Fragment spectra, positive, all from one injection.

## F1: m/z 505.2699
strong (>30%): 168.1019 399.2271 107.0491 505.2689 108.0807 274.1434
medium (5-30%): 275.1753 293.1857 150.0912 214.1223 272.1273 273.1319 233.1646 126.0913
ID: Ion formula probably C30H37N2O5+. Estimated probability 0.77. Retention time: 293 s.
Peak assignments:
  505.2689 = precursor
  399.2271 = C23H31N2O4+
  293.1857 = C16H25N2O3+
  275.1753 = C16H23N2O2+
  274.1434 = C16H20NO3+
  272.1273 = C16H18NO3+
  233.1646 = C14H21N2O+
  214.1223 = C14H16NO+
  168.1019 = C9H14NO2+
  150.0912 = C9H12NO+
  126.0913 = C7H12NO+
  108.0807 = C7H10N+
  107.0491 = C7H7O+

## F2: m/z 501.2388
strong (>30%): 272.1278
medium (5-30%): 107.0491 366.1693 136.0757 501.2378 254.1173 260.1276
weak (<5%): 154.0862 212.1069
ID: Ion formula probably C30H33N2O5+. Estimated probability 0.76. Retention time: 280 s.
Peak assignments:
  501.2378 = precursor
  366.1693 = C22H24NO4+
  272.1278 = C16H18NO3+
  260.1276 = C15H18NO3+
  254.1173 = C16H16NO2+
  212.1069 = C14H14NO+
  154.0862 = C8H12NO2+
  136.0757 = C8H10NO+
  107.0491 = C7H7O+

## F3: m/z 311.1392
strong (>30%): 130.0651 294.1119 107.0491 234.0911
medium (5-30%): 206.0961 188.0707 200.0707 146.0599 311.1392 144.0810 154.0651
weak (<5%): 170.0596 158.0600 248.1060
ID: Tentatively O=C(O)C(Cc1c[nH]c2ccccc12)NCc1ccc(O)cc1 or a related isomer (C18H18N2O3, [M+H]+). Estimated probability 0.52. Retention time: 273 s.
Peak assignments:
  311.1392 = precursor
  294.1119 = C18H16NO3+ loss of NH3
  248.1060 = C17H14NO+ loss of CH5NO2
  234.0911 = C16H12NO+ loss of C2H7NO2
  206.0961 = C15H12N+
  200.0707 = C12H10NO2+
  188.0707 = C11H10NO2+
  170.0596 = C11H8NO+
  158.0600 = C10H8NO+
  154.0651 = C11H8N+
  146.0599 = C9H8NO+
  144.0810 = C10H10N+
  130.0651 = C9H8N+
  107.0491 = C7H7O+
Structure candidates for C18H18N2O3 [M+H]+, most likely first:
  O=C(O)C(Cc1c[nH]c2ccccc12)NCc1ccc(O)cc1: 0.31
  other: 0.69

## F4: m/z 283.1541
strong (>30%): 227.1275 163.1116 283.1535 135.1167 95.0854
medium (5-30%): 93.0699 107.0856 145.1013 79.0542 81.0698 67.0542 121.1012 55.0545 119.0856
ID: C15H23O5+; most likely C15H22O5 as [M+H]+. No structure assigned. Estimated probability 0.81. Retention time: 295 s.
Peak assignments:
  283.1535 = precursor
  227.1275 = C12H19O4+ loss of C3H4O
  163.1116 = C11H15O+
  145.1013 = C11H13+
  135.1167 = C10H15+
  121.1012 = C9H13+
  119.0856 = C9H11+
  107.0856 = C8H11+
  95.0854 = C7H11+
  93.0699 = C7H9+
  81.0698 = C6H9+
  79.0542 = C6H7+
  67.0542 = C5H7+
  55.0545 = C4H7+

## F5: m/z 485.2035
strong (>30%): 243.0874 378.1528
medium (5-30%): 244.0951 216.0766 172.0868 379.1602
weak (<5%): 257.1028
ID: Fragments with one fitting formula: 172.0868 C10H10N3+. Formula candidates: C24H29N4O7+, score 0.23. Retention time: 297 s.

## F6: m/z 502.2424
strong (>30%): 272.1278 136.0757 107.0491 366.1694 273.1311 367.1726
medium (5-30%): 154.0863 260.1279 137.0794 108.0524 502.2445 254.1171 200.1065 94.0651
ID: Ion formula probably C30H33N2O5+. The selected precursor is its M+1 isotope peak. Estimated probability 0.73. Retention time: 288 s.

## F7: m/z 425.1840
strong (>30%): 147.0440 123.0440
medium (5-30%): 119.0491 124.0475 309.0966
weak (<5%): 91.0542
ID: Formula candidates: C20H30N2O6P+, score 0.52. Top candidate: [M+H]+ of C20H29N2O6P. If C20H30N2O6P+: fragment formulas: 147.0440 C9H7O2+, 123.0440 C7H7O2+, 119.0491 C8H7O+, 91.0542 C7H7+. Retention time: 277 s.

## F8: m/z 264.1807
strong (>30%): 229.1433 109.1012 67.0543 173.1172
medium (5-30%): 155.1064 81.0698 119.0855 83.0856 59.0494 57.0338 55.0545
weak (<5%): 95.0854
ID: A weak lead: MG 9:1;O, C12H22O5, [M+NH4]+. Estimated probability 0.56. Retention time: 289 s.
Peak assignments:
  229.1433 = C12H21O4+ loss of H2O + NH3
  173.1172 = C9H17O3+ loss of C3H9NO2
  155.1064 = C9H15O2+
  119.0855 = C9H11+
  109.1012 = C8H13+
  95.0854 = C7H11+
  83.0856 = C6H11+
  81.0698 = C6H9+
  67.0543 = C5H7+
  59.0494 = C3H7O+
  57.0338 = C3H5O+
  55.0545 = C4H7+

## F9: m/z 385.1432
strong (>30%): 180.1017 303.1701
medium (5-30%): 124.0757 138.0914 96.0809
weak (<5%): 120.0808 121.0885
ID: Fragments with one fitting formula: 138.0914 C8H12NO+, 124.0757 C7H10NO+, 96.0809 C6H10N+. Formula candidates: C17H25N2O6S+, score 0.48. Retention time: 275 s.

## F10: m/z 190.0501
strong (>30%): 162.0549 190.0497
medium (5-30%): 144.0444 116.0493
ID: Likely Kynurenic acid, O=C(O)c1cc(=O)c2ccccc2[nH]1 (C10H7NO3, [M+H]+). Estimated probability 0.79. Retention time: 282 s.
Peak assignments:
  190.0497 = precursor
  162.0549 = C9H8NO2+ loss of CO
  144.0444 = C9H6NO+ loss of CH2O2
  116.0493 = C8H6N+ loss of C2H2O3
Structure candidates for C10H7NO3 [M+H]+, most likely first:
  Kynurenic acid, O=C(O)c1cc(=O)c2ccccc2[nH]1: 0.79
  8-hydroxy-2-quinolinecarboxylic acid, O=C(O)c1ccc2cccc(O)c2n1: 0.05
  other: 0.16

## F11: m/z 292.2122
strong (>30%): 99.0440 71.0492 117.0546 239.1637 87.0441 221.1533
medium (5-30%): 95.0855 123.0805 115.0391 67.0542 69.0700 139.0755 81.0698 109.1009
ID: A weak lead: FA 14:1;O3, C14H26O5, [M+NH4]+. Estimated probability 0.72. Retention time: 290 s.
Peak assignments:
  239.1637 = C14H23O3+ loss of 2 H2O + NH3
  221.1533 = C14H21O2+ loss of H9NO3
  139.0755 = C8H11O2+
  123.0805 = C8H11O+
  117.0546 = C5H9O3+
  115.0391 = C5H7O3+
  109.1009 = C8H13+
  99.0440 = C5H7O2+
  95.0855 = C7H11+
  87.0441 = C4H7O2+
  81.0698 = C6H9+
  71.0492 = C4H7O+
  69.0700 = C5H9+
  67.0542 = C5H7+

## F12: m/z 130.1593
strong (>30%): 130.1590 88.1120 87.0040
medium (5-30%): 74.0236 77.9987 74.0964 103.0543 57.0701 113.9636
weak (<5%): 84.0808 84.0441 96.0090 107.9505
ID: Composition C8H20N+; not identified further. Retention time: 306 s.

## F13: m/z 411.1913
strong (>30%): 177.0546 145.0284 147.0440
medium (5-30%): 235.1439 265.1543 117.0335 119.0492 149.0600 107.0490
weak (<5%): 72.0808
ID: Likely COc1cc(C=CC(=O)NCCCCNC(=O)C=Cc2ccc(O)cc2)ccc1O (C23H26N2O5, [M+H]+). Class: Cinnamic acids and derivatives. Estimated probability 0.73. Retention time: 290 s.
Peak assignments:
  265.1543 = C14H21N2O3+
  235.1439 = C13H19N2O2+ (piece *NCCCCNC(=O)C=Cc1ccc(O)cc1)
  177.0546 = C10H9O3+ feruloyl acylium
  149.0600 = C9H9O2+
  147.0440 = C9H7O2+ coumaroyl acylium
  145.0284 = C9H5O2+
  119.0492 = C8H7O+ (piece *C=Cc1ccc(O)cc1)
  117.0335 = C8H5O+
  107.0490 = C7H7O+
  72.0808 = C4H10N+
Structure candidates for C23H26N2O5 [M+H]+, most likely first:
  COc1cc(C=CC(=O)NCCCCNC(=O)C=Cc2ccc(O)cc2)ccc1O: 0.73
  Coumaroyl feruloylputrescine, COc1cc(C=CC(=O)N(CCCCN)C(=O)C=Cc2ccc(O)cc2)ccc1O: 0.04
  other: 0.23

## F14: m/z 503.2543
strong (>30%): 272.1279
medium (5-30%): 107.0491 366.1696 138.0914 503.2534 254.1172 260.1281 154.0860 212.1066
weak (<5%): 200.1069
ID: Ion formula probably C30H35N2O5+. Estimated probability 0.64. Retention time: 287 s.
Peak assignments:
  503.2534 = precursor
  366.1696 = C22H24NO4+
  272.1279 = C16H18NO3+
  260.1281 = C15H18NO3+
  254.1172 = C16H16NO2+
  212.1066 = C14H14NO+
  200.1069 = C13H14NO+
  154.0860 = C8H12NO2+
  138.0914 = C8H12NO+
  107.0491 = C7H7O+

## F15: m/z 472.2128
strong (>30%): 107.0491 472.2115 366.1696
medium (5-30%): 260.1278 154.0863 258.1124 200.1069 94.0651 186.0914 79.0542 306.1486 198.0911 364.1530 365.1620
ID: Formula candidates: C29H30NO5+, score 0.74. Top candidate: [M+H]+ of C29H29NO5. If C29H30NO5+: fragment formulas: 366.1696 C22H24NO4+, 364.1530 C22H22NO4+, 306.1486 C20H20NO2+, 260.1278 C15H18NO3+, 258.1124 C15H16NO3+, 200.1069 C13H14NO+, 198.0911 C13H12NO+, 186.0914 C12H12NO+, 154.0863 C8H12NO2+, 107.0491 C7H7O+, 94.0651 C6H8N+, 79.0542 C6H7+. Retention time: 288 s.

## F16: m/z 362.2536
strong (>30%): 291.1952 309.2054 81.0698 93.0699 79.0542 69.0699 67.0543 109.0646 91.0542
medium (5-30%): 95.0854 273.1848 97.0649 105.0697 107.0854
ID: Tentatively delta14-9-PhytoF, CCC(O)C=CC(O)C1CC(O)C(CCCCCCCC(=O)O)O1 or a related isomer (C18H32O6, [M+NH4]+). Estimated probability 0.53. Retention time: 299 s.
Peak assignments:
  309.2054 = C18H29O4+ loss of 2 H2O + NH3
  291.1952 = C18H27O3+ loss of H9NO3
  273.1848 = C18H25O2+ loss of H11NO4
  109.0646 = C7H9O+
  107.0854 = C8H11+
  105.0697 = C8H9+
  97.0649 = C6H9O+
  95.0854 = C7H11+
  93.0699 = C7H9+
  91.0542 = C7H7+
  81.0698 = C6H9+
  79.0542 = C6H7+
  69.0699 = C5H9+
  67.0543 = C5H7+
Structure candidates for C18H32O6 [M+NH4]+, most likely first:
  delta14-10-PhytoF, CCC(O)C=CC1OC(C(O)CCCCCCCC(=O)O)CC1O: 0.12
  delta14-9-PhytoF, CCC(O)C=CC(O)C1CC(O)C(CCCCCCCC(=O)O)O1: 0.06
  FA 18:2+4O, CCC(O)C1CC(O)C(C=CC(O)CCCCCCCC(=O)O)O1: 0.06
  delta10-13-PhytoF, CCC1OC(C(O)C=CC(O)CCCCCCCC(=O)O)CC1O: 0.05
  other: 0.71

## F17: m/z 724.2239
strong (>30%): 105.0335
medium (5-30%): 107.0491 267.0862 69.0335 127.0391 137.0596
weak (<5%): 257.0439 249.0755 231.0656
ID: Formula candidates: C36H38NO15+, score 0.56. If C36H38NO15+: fragment formulas: 267.0862 C13H15O6+, 257.0439 C14H9O5+, 249.0755 C13H13O5+, 231.0656 C13H11O4+, 137.0596 C8H9O2+, 127.0391 C6H7O3+, 107.0491 C7H7O+, 105.0335 C7H5O+, 69.0335 C4H5O+. Retention time: 310 s.

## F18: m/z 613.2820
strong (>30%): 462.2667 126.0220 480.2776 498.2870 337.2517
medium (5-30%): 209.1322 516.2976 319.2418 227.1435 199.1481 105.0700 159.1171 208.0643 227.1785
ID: Composition C26H49N2O10S2+; not identified further. Class: Steroids and steroid derivatives. Estimated probability 0.97. Retention time: 301 s.
Peak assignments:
  516.2976 = C26H46NO7S+ loss of H3NO3S
  227.1785 = C17H23+
  227.1435 = C16H19O+
  208.0643 = C7H14NO4S+
  199.1481 = C15H19+
  159.1171 = C12H15+
  126.0220 = C2H8NO3S+
  105.0700 = C8H9+

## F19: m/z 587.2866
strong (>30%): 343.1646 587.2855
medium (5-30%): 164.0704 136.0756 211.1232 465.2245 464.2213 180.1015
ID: [M+H]+ of C33H38N4O6; best candidate, uncertain: Phycourobilin, C=CC1=C(C)C(CC2=NC(=Cc3[nH]c(CC4NC(=O)C(C)=C4C=C)c(C)c3CCC(=O)O)C(CCC(=O)O)=C2C)NC1=O. Class: Tetrapyrroles and derivatives. Estimated probability 0.61. Retention time: 292 s.
Peak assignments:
  587.2855 = precursor
  464.2213 = C31H30NO3+
  343.1646 = C19H23N2O4+
  211.1232 = C14H15N2+
  180.1015 = C10H14NO2+
  164.0704 = C9H10NO2+
  136.0756 = C8H10NO+
Structure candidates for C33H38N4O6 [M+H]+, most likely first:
  Phycourobilin, C=CC1=C(C)C(CC2=NC(=Cc3[nH]c(CC4NC(=O)C(C)=C4C=C)c(C)c3CCC(=O)O)C(CCC(=O)O)=C2C)NC1=O: 0.61
  other: 0.39

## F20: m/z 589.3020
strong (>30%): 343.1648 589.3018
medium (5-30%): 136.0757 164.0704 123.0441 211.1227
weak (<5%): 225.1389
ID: [M+H]+ of C33H40N4O6; best candidate, uncertain: C=CC1=C(C)C(CC2=NC(=Cc3[nH]c(CC4NC(=O)C(C)=C4CC)c(C)c3CCC(=O)O)C(CCC(=O)O)=C2C)NC1=O. Class: Tetrapyrroles and derivatives. Estimated probability 0.63. Retention time: 296 s.
Peak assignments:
  589.3018 = precursor
  343.1648 = C19H23N2O4+
  225.1389 = C15H17N2+
  211.1227 = C14H15N2+
  164.0704 = C9H10NO2+
  136.0757 = C8H10NO+
  123.0441 = C7H7O2+
Structure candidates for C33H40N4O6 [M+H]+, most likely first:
  C=CC1=C(C)C(CC2=NC(=Cc3[nH]c(CC4NC(=O)C(C)=C4CC)c(C)c3CCC(=O)O)C(CCC(=O)O)=C2C)NC1=O: 0.63
  other: 0.37

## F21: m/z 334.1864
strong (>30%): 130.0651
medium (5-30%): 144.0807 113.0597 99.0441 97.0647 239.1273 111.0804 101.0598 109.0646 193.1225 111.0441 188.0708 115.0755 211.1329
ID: Ion formula probably C15H28NO7+. The call may need more than this one scan. Estimated probability 0.58. Retention time: 279 s.
Peak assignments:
  239.1273 = C13H19O4+ loss of C2H9NO3
  211.1329 = C12H19O3+
  193.1225 = C12H17O2+
  144.0807 = C10H10N+
  130.0651 = C9H8N+
  115.0755 = C6H11O2+
  113.0597 = C6H9O2+
  111.0804 = C7H11O+
  111.0441 = C6H7O2+
  109.0646 = C7H9O+
  101.0598 = C5H9O2+
  99.0441 = C5H7O2+
  97.0647 = C6H9O+

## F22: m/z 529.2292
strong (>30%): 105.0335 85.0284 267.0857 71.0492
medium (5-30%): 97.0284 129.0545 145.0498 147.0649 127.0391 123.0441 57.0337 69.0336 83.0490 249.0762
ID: Ion formula probably C25H37O12+. Estimated probability 0.51. Retention time: 283 s.
Peak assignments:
  267.0857 = C13H15O6+
  249.0762 = C13H13O5+
  147.0649 = C6H11O4+
  145.0498 = C6H9O4+
  129.0545 = C6H9O3+
  127.0391 = C6H7O3+
  123.0441 = C7H7O2+
  105.0335 = C7H5O+
  97.0284 = C5H5O2+
  85.0284 = C4H5O2+
  83.0490 = C5H7O+
  71.0492 = C4H7O+
  69.0336 = C4H5O+
  57.0337 = C3H5O+

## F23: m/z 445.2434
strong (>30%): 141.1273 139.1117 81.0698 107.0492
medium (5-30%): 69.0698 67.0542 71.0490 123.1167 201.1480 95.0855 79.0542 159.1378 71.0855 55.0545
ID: C22H37O9+; most likely C22H36O9 as [M+H]+. No structure assigned. Estimated probability 0.79. Retention time: 309 s.
Peak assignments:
  201.1480 = C11H21O3+
  159.1378 = C9H19O2+
  141.1273 = C9H17O+
  139.1117 = C9H15O+
  123.1167 = C9H15+
  107.0492 = C7H7O+
  95.0855 = C7H11+
  81.0698 = C6H9+
  79.0542 = C6H7+
  71.0855 = C5H11+
  71.0490 = C4H7O+
  69.0698 = C5H9+
  67.0542 = C5H7+
  55.0545 = C4H7+

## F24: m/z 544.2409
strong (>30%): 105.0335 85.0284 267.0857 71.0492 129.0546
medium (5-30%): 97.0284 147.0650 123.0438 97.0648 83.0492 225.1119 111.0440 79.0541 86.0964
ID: C25H38NO12+; most likely C25H34O12 as [M+NH4]+. No structure assigned. Estimated probability 0.78. Retention time: 276 s.
Peak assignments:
  267.0857 = C13H15O6+
  225.1119 = C12H17O4+
  147.0650 = C6H11O4+
  129.0546 = C6H9O3+
  123.0438 = C7H7O2+
  111.0440 = C6H7O2+
  105.0335 = C7H5O+
  97.0648 = C6H9O+
  97.0284 = C5H5O2+
  85.0284 = C4H5O2+
  83.0492 = C5H7O+
  79.0541 = C6H7+
  71.0492 = C4H7O+

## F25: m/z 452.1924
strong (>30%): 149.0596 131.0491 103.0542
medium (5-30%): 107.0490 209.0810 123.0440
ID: Formula candidates: C22H30NO9+, score 0.78. Top candidate: [M+NH4]+ of C22H26O9. If C22H30NO9+: main product ions: 209.0810 C11H13O4+, 149.0596 C9H9O2+, 131.0491 C9H7O+, 123.0440 C7H7O2+, 107.0490 C7H7O+, 103.0542 C8H7+. Retention time: 275 s.

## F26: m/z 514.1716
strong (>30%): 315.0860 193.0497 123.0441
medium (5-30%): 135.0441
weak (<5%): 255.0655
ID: Formula candidates: C26H28NO10+, score 0.87. If C26H28NO10+: fragment formulas: 315.0860 C17H15O6+, 255.0655 C15H11O4+, 193.0497 C10H9O4+, 135.0441 C8H7O2+, 123.0441 C7H7O2+. Retention time: 310 s.

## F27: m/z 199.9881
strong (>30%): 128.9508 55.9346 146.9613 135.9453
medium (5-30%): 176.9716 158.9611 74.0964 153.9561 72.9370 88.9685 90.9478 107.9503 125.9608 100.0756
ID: Reads as inorganic or metal-containing ion. Estimated probability 0.80. Retention time: 286 s.

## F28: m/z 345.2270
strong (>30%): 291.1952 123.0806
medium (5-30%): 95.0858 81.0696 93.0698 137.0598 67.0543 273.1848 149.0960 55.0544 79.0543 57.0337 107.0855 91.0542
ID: C18H33O6+; most likely C18H32O6 as [M+H]+. No structure assigned. Estimated probability 0.89. Retention time: 303 s.
Peak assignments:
  291.1952 = C18H27O3+ loss of 3 H2O
  273.1848 = C18H25O2+ loss of H8O4
  149.0960 = C10H13O+
  137.0598 = C8H9O2+
  123.0806 = C8H11O+
  107.0855 = C8H11+
  95.0858 = C7H11+
  93.0698 = C7H9+
  91.0542 = C7H7+
  81.0696 = C6H9+
  79.0543 = C6H7+
  67.0543 = C5H7+
  57.0337 = C3H5O+
  55.0544 = C4H7+
Structure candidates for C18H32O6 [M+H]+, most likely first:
  delta14-10-PhytoF, CCC(O)C=CC1OC(C(O)CCCCCCCC(=O)O)CC1O: 0.07
  FA 18:2+4O, CCC(O)C1CC(O)C(C=CC(O)CCCCCCCC(=O)O)O1: 0.06
  delta10-13-PhytoF, CCC1OC(C(O)C=CC(O)CCCCCCCC(=O)O)CC1O: 0.04
  delta14-9-PhytoF, CCC(O)C=CC(O)C1CC(O)C(CCCCCCCC(=O)O)O1: 0.04
  other: 0.79

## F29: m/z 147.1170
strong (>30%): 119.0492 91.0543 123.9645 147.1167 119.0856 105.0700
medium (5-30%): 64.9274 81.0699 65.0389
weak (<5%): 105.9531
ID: Ion formula probably C11H15+. May be an in-source fragment. Retention time: 281 s.

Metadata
Species: Mus musculus
Instrument: Q Exactive
Study: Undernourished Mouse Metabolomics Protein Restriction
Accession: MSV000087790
